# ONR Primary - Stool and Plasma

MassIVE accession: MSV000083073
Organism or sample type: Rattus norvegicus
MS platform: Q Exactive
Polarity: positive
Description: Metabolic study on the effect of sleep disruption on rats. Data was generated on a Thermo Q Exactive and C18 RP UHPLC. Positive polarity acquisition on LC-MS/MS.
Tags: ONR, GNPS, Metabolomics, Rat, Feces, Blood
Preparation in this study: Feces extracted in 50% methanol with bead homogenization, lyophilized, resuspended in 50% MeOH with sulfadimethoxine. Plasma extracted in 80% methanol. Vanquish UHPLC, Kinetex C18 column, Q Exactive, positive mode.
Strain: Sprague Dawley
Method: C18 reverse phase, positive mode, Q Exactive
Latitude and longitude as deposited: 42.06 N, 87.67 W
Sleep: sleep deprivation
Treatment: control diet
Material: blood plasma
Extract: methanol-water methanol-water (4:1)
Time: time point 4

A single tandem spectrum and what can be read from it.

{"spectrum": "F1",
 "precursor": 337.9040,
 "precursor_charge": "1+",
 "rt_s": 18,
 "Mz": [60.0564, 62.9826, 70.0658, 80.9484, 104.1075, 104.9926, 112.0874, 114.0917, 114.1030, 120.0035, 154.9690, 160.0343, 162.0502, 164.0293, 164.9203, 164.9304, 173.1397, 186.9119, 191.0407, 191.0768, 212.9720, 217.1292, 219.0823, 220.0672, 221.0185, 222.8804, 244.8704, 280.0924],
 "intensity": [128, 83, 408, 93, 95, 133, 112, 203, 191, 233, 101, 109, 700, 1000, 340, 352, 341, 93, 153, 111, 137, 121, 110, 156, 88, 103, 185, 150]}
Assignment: Low-mass fragments fit 114.1030 C5H12N3+, 114.0917 C6H12NO+, 112.0874 C5H10N3+, 104.1075 C5H14NO+.
